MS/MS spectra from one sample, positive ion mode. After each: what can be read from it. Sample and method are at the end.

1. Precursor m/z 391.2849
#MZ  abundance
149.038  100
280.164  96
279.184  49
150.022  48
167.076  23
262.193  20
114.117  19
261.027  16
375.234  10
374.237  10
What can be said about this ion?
Best ion formula, uncertain: C24H39O4+. Retention 1883 s.

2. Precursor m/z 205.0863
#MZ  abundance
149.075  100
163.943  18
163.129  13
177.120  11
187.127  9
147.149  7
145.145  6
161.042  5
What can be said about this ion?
Best ion formula, uncertain: C12H13O3+. This scan alone may not settle the call. Much of the strong signal is not assigned to this ion. Retention 1890 s.

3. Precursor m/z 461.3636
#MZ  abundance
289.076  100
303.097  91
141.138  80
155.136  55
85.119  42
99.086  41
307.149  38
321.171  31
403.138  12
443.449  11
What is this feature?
Best ion formula, uncertain: C29H49O4+. Another ion of the same compound would help confirm this. Much of the strong signal is not assigned to this ion. Retention 1894 s.

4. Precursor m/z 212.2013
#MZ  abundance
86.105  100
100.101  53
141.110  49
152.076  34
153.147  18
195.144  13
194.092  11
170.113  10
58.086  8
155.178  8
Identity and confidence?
Best ion formula, uncertain: C13H26NO+. Much of the strong signal is not assigned to this ion. Retention 1916 s.

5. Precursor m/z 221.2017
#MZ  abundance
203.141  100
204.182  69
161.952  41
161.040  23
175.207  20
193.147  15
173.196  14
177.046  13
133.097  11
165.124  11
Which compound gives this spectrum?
No formula scored well. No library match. Retention 1925 s.

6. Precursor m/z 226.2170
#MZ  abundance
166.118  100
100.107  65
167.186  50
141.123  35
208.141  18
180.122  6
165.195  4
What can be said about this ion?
Best ion formula, uncertain: C14H28NO+. This scan alone may not settle the call. Much of the strong signal is not assigned to this ion. Retention 1991 s.

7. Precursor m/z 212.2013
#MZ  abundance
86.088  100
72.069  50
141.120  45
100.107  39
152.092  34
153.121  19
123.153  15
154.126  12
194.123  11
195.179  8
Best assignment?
Best ion formula, uncertain: C13H26NO+. This scan alone may not settle the call. Much of the strong signal is not assigned to this ion. Retention 1995 s.

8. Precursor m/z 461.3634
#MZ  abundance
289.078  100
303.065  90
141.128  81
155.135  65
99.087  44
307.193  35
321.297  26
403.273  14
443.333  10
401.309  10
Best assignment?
Best ion formula, uncertain: C29H49O4+. Another ion of the same compound would help confirm this. Much of the strong signal is not assigned to this ion. Retention 2007 s.

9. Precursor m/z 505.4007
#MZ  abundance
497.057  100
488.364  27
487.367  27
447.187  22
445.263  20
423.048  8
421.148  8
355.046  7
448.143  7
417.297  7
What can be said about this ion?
Best ion formula, uncertain: C30H53N2O4+. This scan alone may not settle the call. Retention 2009 s.

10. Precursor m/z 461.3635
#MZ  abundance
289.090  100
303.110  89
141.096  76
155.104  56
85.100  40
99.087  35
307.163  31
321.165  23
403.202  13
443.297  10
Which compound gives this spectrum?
Best ion formula, uncertain: C29H49O4+. Another ion of the same compound would help confirm this. Much of the strong signal is not assigned to this ion. Retention 2030 s.

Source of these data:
Sample origin: Homo sapiens
Mass spectrometer: LTQ Velos ETD
Material: cerebrospinal fluid
Method: lipidomics LC-MS/MS positive mode
Clinical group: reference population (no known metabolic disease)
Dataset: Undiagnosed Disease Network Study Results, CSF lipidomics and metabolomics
